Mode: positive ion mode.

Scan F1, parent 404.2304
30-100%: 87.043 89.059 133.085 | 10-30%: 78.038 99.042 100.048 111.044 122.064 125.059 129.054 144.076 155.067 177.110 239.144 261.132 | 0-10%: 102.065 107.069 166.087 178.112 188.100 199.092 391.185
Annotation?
By mass alone: 100.048 C3H6N3O+, 89.059 C4H9O2+, 87.043 C4H7O2+. Commonly read as 89.059 (polyethylene glycol unit), though other structures fit. RT = 3.8 min

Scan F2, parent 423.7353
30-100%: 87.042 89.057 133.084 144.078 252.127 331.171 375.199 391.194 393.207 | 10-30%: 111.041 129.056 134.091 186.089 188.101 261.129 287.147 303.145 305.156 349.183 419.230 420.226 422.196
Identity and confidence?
By mass alone: 89.057 C4H9O2+, 87.042 C4H7O2+. Commonly read as 89.057 (polyethylene glycol unit), though other structures fit. RT = 3.8 min

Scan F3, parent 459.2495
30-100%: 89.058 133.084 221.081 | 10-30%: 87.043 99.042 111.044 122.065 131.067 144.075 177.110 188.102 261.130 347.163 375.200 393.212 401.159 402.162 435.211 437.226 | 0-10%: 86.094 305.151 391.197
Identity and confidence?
By mass alone: 89.058 C4H9O2+, 87.043 C4H7O2+, 86.094 C5H12N+. Commonly read as 89.058 (polyethylene glycol unit), though other structures fit. RT = 3.9 min

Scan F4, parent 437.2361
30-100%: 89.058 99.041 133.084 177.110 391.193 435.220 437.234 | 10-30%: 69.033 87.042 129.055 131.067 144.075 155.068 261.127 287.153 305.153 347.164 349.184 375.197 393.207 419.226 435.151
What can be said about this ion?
Neutral losses: C2H6O to 391.193. Ranked ion formulas (unconfirmed): C20H37O10+ (92% of fragment height). If right, neutral C20H36O10, [M+H]+. If C20H37O10+: peaks explained: 391.193 C18H31O9+, 133.084 C6H13O3+, 99.041 C5H7O2+, 89.058 C4H9O2+. RT = 3.9 min

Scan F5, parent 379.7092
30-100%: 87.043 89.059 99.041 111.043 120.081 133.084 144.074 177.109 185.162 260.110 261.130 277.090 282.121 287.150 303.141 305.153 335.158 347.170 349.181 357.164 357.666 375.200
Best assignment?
By mass alone: 89.059 C4H9O2+, 87.043 C4H7O2+. Commonly read as 89.059 (polyethylene glycol unit), though other structures fit. RT = 3.7 min

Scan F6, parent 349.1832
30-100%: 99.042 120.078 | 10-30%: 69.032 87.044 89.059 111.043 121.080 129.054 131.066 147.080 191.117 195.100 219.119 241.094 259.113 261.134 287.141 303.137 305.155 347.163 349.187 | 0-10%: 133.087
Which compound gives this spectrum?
Neutral losses: C2H6O to 303.137. By mass alone: 89.059 C4H9O2+, 87.044 C4H7O2+. Commonly read as 89.059 (polyethylene glycol unit), though other structures fit. RT = 3.7 min

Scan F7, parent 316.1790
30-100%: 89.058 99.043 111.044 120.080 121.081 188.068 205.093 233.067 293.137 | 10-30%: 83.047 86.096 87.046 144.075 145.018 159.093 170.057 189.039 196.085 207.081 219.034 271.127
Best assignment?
By mass alone: 89.058 C4H9O2+, 86.096 C5H12N+. Commonly read as 89.058 (polyethylene glycol unit), 86.096 (leucine or isoleucine immonium), though other structures fit. RT = 3.6 min

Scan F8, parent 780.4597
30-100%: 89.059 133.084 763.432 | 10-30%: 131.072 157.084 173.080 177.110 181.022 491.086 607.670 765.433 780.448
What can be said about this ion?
Neutral losses: NH3 to 763.432. By mass alone: 89.059 C4H9O2+. Commonly read as 89.059 (polyethylene glycol unit), though other structures fit. RT = 3.8 min

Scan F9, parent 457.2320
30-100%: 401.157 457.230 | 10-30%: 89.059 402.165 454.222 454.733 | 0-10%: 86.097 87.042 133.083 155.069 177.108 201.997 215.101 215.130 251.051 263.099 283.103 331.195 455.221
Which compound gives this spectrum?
By mass alone: 89.059 C4H9O2+, 87.042 C4H7O2+, 86.097 C5H12N+. Commonly read as 89.059 (polyethylene glycol unit), though other structures fit. RT = 3.7 min

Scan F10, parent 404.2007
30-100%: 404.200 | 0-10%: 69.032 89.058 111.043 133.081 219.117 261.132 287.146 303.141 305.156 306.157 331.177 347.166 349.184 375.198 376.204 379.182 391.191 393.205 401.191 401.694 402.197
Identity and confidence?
Neutral losses: CO to 376.204. By mass alone: 89.058 C4H9O2+. Commonly read as 89.058 (polyethylene glycol unit), though other structures fit. RT = 3.8 min

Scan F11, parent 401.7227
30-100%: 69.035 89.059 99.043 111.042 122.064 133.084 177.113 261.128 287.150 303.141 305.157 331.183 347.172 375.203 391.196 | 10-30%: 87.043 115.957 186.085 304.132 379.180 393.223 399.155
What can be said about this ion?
By mass alone: 89.059 C4H9O2+, 87.043 C4H7O2+. Commonly read as 89.059 (polyethylene glycol unit), though other structures fit. RT = 3.8 min

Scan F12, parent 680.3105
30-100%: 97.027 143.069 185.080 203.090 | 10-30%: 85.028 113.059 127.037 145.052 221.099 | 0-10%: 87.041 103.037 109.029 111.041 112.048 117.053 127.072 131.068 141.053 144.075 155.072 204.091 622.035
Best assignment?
By mass alone: 117.053 C5H9O3+, 112.048 C4H6N3O+, 103.037 C4H7O3+, 85.028 C4H5O2+. Ranked ion formulas (unconfirmed): C30H50NO16+ (93% of fragment height). RT = 2.6 min

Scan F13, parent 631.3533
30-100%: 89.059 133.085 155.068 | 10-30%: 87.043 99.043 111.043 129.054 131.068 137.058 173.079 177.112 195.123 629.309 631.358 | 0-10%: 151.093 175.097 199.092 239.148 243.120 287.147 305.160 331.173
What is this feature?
Fragments: 177.112 C8H17O4+, 155.068 C8H11O3+, 133.085 C6H13O3+, 89.059 C4H9O2+. Likely formula C28H54O15 ([M+H]+, ion C28H55O15+). Confidence 0.74. RT = 3.6 min.
Ranked candidates for C28H54O15 [M+H]+: OCCOCCOCCOCCOCCOCCOC1COC2C(OCCOCCOCCOCCOCCO)COC12 (in silico) (5%); O=C(O)CCCCC(=O)OCCOCCOCCOCCOCCOCCOCCOCCOCCOCCOCCO (4%); O=C(CCCCC(=O)OCCOCCOCCOCCOCCOCCO)OCCOCCOCCOCCOCCO (in silico) (3%); something else (88%)

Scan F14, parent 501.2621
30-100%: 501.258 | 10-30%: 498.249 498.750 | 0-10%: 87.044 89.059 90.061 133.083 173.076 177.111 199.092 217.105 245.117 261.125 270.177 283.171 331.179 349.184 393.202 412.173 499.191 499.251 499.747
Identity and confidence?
By mass alone: 89.059 C4H9O2+, 87.044 C4H7O2+. Commonly read as 89.059 (polyethylene glycol unit), though other structures fit. RT = 3.8 min

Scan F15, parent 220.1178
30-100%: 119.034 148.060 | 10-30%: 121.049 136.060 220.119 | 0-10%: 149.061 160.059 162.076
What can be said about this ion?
Fragments: 148.060 C6H6N5+, 136.060 C5H6N5+, 121.049 C5H5N4+, 119.034 C5H3N4+. Tentatively Zeatin, CC(=CCNc1nc[nH]c2ncnc1-2)CO (C10H13N5O, [M+H]+). Likely class: Imidazopyrimidines. Confidence 0.58. RT = 0.6 min.
Ranked candidates for C10H13N5O [M+H]+: Zeatin, CC(=CCNc1nc[nH]c2ncnc1-2)CO (58%); 3-ethyl-1-(7H-purin-6-yl)azetidin-3-ol, CCC1(O)CN(c2ncnc3nc[nH]c23)C1 (9%); something else (33%)

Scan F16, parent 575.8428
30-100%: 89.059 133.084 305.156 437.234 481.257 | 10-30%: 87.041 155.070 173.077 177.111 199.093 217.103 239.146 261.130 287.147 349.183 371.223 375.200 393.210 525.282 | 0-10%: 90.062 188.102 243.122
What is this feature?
By mass alone: 89.059 C4H9O2+, 87.041 C4H7O2+. Commonly read as 89.059 (polyethylene glycol unit), though other structures fit. RT = 3.9 min

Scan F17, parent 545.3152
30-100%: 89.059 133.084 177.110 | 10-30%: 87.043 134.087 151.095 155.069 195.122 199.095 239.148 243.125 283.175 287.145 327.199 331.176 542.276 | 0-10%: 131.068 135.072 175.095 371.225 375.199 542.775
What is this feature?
By mass alone: 89.059 C4H9O2+, 87.043 C4H7O2+. Commonly read as 89.059 (polyethylene glycol unit), though other structures fit. RT = 3.9 min

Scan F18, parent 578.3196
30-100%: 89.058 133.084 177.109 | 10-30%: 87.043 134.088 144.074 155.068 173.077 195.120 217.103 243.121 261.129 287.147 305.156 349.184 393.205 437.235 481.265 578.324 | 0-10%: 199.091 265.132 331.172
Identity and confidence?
By mass alone: 89.058 C4H9O2+, 87.043 C4H7O2+. Commonly read as 89.058 (polyethylene glycol unit), though other structures fit. RT = 3.9 min

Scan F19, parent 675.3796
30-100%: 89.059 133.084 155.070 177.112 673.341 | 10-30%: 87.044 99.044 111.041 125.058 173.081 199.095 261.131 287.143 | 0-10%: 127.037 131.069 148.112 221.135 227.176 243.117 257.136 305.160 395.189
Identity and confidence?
By mass alone: 89.059 C4H9O2+, 87.044 C4H7O2+. Commonly read as 89.059 (polyethylene glycol unit), though other structures fit. RT = 3.7 min

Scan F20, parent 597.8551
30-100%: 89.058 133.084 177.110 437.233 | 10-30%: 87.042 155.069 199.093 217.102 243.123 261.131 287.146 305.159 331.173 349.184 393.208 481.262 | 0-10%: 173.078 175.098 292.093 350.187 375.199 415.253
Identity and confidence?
By mass alone: 89.058 C4H9O2+, 87.042 C4H7O2+. Commonly read as 89.058 (polyethylene glycol unit), though other structures fit. RT = 4.0 min

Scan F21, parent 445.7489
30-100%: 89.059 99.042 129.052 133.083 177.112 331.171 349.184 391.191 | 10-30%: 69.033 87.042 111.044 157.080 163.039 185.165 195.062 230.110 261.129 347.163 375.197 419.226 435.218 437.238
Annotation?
By mass alone: 111.044 C6H7O2+, 89.059 C4H9O2+, 87.042 C4H7O2+. Commonly read as 89.059 (polyethylene glycol unit), though other structures fit. RT = 3.9 min

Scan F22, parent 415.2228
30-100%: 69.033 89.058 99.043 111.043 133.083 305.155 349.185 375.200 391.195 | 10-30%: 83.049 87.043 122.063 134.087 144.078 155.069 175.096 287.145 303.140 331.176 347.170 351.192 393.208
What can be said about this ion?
By mass alone: 89.058 C4H9O2+, 87.043 C4H7O2+. Commonly read as 89.058 (polyethylene glycol unit), though other structures fit. RT = 3.8 min

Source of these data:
Sample origin: Homo sapiens
Mass spectrometer: maXis
Material: feces
Clinical group: ulcerative colitis
Dataset: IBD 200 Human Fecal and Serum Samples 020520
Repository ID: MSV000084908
